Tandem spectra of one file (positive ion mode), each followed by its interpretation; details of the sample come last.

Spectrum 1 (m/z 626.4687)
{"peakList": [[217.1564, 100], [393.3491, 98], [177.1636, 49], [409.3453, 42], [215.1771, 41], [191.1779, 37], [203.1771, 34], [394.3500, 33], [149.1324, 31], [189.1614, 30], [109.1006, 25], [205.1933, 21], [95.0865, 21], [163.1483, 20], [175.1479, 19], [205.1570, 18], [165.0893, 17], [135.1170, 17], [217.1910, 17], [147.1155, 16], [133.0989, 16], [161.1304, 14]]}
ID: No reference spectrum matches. No formula scored well. By mass alone: 95.0865 C7H11+. It comes off at 907 s.

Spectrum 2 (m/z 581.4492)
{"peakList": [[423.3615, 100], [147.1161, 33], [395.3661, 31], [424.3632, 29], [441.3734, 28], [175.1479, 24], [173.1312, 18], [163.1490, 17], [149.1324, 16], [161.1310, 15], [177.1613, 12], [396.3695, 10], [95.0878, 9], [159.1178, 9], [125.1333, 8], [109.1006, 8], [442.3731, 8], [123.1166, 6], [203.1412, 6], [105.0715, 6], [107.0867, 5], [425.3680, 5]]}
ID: Assigned ions: 441.3734 C30H49O2+, 423.3615 C30H47O+, 395.3661 C29H47+, 173.1312 C13H17+, 159.1178 C12H15+, 147.1161 C11H15+. Tentative composition C38H61O4+. (p = 0.72). It comes off at 911 s.

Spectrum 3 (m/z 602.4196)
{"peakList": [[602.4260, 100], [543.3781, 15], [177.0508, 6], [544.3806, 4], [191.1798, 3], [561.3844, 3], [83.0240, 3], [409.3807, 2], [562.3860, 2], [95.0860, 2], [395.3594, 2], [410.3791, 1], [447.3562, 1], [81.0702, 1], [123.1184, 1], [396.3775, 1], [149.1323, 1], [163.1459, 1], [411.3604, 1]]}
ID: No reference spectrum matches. No formula scored well. By mass alone: 95.0860 C7H11+, 83.0240 C3H3N2O+, 81.0702 C6H9+. It comes off at 914 s.

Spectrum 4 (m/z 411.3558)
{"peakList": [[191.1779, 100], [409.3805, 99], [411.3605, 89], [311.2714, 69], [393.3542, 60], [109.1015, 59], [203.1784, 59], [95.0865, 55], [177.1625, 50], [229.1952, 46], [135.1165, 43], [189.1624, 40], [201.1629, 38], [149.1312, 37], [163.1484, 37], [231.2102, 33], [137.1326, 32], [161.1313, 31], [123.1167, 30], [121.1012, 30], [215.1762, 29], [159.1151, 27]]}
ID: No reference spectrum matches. No formula scored well. By mass alone: 109.1015 C8H13+, 95.0865 C7H11+. It comes off at 917 s.

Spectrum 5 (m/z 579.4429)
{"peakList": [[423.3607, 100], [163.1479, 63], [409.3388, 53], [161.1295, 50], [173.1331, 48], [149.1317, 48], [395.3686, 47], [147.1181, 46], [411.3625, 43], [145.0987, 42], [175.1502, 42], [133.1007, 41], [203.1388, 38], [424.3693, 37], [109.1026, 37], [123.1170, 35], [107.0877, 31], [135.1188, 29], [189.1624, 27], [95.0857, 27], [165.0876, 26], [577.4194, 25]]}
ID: Tentative composition C38H59O4+. A better scan would help confirm this. (p = 0.68). It comes off at 917 s.

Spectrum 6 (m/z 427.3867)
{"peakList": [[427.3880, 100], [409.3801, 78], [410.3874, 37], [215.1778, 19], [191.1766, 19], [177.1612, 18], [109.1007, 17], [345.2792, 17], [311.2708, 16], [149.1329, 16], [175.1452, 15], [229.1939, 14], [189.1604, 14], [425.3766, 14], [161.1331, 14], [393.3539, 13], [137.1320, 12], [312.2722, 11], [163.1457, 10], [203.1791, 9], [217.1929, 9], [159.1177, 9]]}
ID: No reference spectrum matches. Ranked ion formulas (unconfirmed): C25H51N2O3+ 0.69. If right, neutral C25H50N2O3, [M+H]+. Under C25H51N2O3+: fragment formulas: 409.3801 C25H49N2O2+, 311.2708 C18H35N2O2+, 229.1939 C17H25+, 215.1778 C16H23+, 177.1612 C8H21N2O2+, 109.1007 C8H13+. It comes off at 921 s.

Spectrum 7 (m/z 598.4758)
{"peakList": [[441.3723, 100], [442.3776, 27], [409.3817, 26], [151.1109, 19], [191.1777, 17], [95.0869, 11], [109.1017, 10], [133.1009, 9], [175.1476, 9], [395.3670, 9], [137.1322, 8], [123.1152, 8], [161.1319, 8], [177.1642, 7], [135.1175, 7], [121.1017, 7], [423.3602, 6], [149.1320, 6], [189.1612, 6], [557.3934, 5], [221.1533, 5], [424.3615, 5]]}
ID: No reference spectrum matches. Ranked ion formulas (unconfirmed): C38H64NO4+ 0.12. By mass alone: 109.1017 C8H13+, 95.0869 C7H11+. It comes off at 926 s.

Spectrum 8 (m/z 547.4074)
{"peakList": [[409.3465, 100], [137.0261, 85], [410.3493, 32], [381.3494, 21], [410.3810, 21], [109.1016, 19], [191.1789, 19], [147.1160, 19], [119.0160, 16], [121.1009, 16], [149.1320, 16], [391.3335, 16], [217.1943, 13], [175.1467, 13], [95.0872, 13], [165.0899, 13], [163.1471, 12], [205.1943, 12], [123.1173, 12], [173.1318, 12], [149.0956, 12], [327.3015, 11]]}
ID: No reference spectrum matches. No formula scored well. By mass alone: 109.1016 C8H13+, 95.0872 C7H11+. It comes off at 928 s.

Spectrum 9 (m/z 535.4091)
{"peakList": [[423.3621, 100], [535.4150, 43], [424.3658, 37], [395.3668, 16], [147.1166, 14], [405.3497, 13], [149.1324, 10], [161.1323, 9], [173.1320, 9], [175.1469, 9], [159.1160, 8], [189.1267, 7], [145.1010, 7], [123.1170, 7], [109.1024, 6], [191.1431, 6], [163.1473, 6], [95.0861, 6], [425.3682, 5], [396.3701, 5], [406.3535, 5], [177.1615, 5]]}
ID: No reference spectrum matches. Ranked ion formulas (unconfirmed): C31H55N2O5+ 0.18. By mass alone: 109.1024 C8H13+, 95.0861 C7H11+. It comes off at 928 s.

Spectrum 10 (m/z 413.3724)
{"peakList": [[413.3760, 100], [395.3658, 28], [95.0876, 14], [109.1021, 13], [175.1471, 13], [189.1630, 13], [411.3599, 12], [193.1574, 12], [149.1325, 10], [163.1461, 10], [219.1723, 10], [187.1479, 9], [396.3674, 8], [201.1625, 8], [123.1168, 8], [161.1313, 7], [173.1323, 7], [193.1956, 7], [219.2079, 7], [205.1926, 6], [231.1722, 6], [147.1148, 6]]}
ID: Composition C29H49O+; not identified further. A better scan would help confirm this. (p = 0.93). It comes off at 929 s.

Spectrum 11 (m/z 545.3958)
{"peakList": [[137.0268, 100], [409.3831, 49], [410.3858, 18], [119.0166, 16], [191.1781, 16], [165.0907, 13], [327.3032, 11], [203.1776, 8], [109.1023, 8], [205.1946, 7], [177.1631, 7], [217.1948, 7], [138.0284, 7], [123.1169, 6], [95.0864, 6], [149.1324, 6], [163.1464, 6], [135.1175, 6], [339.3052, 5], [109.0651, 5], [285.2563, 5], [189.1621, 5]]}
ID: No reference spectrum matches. Ranked ion formulas (unconfirmed): C32H53N2O5+ 0.20; C29H57N2O5S+ 0.10. By mass alone: 109.1023 C8H13+, 95.0864 C7H11+. It comes off at 930 s.

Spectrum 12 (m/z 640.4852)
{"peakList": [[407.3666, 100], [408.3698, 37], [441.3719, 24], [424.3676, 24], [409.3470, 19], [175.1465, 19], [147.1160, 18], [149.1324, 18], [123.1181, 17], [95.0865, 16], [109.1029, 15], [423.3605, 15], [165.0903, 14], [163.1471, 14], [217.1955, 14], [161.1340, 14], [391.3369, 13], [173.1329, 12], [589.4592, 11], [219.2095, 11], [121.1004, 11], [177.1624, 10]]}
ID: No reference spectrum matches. No formula scored well. By mass alone: 95.0865 C7H11+. It comes off at 932 s.

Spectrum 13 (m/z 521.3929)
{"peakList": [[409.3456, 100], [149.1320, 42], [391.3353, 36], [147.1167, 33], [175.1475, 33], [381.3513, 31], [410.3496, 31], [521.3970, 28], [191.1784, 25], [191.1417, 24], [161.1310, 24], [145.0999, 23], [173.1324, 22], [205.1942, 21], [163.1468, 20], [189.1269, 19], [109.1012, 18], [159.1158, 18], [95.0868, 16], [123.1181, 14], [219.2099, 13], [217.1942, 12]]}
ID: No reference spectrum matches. Ranked ion formulas (unconfirmed): C30H53N2O5+ 0.18. By mass alone: 95.0868 C7H11+. It comes off at 933 s.

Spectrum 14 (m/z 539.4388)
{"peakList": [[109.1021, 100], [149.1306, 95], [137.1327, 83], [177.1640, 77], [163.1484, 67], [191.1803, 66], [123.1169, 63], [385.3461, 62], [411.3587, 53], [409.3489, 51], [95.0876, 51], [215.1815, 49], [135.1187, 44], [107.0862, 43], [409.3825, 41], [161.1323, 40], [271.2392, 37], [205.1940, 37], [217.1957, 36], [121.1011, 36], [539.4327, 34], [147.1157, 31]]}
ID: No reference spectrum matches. Ranked ion formulas (unconfirmed): C31H59N2O5+ 0.10. By mass alone: 137.1327 C10H17+, 109.1021 C8H13+, 107.0862 C8H11+. It comes off at 934 s.

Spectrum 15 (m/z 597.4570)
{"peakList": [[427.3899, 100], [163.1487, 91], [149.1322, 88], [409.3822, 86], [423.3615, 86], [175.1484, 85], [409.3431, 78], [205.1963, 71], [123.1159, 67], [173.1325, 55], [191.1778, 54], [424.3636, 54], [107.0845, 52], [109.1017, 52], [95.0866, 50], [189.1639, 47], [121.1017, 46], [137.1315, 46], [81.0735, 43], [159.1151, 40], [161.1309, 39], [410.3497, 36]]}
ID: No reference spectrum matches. No formula scored well. By mass alone: 109.1017 C8H13+, 95.0866 C7H11+. It comes off at 935 s.

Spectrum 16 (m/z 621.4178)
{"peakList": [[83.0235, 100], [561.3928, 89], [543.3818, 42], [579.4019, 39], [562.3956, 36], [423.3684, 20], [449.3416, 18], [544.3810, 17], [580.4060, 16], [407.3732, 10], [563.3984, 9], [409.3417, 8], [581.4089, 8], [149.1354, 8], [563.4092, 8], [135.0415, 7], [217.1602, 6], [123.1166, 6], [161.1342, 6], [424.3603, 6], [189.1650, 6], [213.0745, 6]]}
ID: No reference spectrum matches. No formula scored well. Losses from the precursor: C2H2O to 579.4019, C2H4O2 to 561.3928. By mass alone: 83.0235 C3H3N2O+. It comes off at 936 s.

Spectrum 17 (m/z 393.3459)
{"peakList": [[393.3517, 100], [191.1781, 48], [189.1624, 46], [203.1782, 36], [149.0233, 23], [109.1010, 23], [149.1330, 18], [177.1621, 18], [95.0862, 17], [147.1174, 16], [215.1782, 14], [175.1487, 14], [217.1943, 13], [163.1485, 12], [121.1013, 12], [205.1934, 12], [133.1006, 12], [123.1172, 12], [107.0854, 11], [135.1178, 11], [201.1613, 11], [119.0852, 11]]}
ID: Peaks explained: 203.1782 C15H23+, 189.1624 C14H21+, 177.1621 C13H21+, 109.1010 C8H13+. Tentative composition C29H45+. (p = 0.75). It comes off at 943 s.

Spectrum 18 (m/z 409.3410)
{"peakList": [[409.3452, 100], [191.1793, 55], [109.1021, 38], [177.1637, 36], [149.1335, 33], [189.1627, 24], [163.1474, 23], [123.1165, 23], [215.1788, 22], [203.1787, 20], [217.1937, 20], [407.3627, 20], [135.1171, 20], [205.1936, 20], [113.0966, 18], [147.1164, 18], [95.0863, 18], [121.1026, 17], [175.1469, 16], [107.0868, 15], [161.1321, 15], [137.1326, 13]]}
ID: Tentative composition C29H45O+. May be an in-source fragment. (p = 0.73). It comes off at 944 s.

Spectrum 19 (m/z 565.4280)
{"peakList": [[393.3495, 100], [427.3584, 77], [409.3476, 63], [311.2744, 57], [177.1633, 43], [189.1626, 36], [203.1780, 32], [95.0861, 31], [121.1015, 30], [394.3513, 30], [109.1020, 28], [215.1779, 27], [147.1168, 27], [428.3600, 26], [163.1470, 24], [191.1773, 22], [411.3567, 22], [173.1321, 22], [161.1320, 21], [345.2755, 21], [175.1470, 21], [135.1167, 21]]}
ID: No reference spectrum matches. Ranked ion formulas (unconfirmed): C37H57O4+ 0.71. Under C37H57O4+: assigned ions: 427.3584 C29H47O2+, 409.3476 C29H45O+, 393.3495 C29H45+, 311.2744 C23H35+. It comes off at 944 s.

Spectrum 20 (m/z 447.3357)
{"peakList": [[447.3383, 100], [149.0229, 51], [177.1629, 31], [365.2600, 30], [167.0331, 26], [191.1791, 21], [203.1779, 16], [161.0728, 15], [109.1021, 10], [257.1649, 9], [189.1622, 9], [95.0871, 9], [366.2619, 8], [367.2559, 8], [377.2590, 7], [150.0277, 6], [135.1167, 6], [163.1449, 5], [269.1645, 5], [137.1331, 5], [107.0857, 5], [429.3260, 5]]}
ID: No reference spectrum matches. No formula scored well. By mass alone: 137.1331 C10H17+, 109.1021 C8H13+, 95.0871 C7H11+. It comes off at 944 s.

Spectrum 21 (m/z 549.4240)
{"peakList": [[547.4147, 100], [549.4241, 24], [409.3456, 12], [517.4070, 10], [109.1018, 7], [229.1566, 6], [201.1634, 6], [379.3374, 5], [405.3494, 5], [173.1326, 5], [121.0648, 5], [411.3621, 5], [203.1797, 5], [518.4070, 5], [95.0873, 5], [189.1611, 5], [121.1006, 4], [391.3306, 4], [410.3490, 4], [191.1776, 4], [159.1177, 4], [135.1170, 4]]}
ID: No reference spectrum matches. Ranked ion formulas (unconfirmed): C32H57N2O5+ 0.18; C37H57O3+ 0.09. By mass alone: 109.1018 C8H13+. It comes off at 945 s.

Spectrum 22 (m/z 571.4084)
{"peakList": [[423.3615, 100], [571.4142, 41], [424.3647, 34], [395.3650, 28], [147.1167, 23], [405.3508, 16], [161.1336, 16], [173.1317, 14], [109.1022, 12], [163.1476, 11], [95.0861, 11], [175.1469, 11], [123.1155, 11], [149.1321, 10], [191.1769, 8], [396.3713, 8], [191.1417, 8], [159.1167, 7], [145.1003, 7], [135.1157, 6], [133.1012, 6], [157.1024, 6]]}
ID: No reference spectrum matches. Ranked ion formulas (unconfirmed): C39H55O3+ 0.10; C34H55N2O5+ 0.09. By mass alone: 109.1022 C8H13+, 95.0861 C7H11+. It comes off at 950 s.

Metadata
Source given for the study: eudicotyledons
Instrument: Maxis II q-TOF
Preparation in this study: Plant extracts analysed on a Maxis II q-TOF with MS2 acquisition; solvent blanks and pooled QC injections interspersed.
Study: Various plant parts
Keywords: Euphorbia, LC-MS
Repository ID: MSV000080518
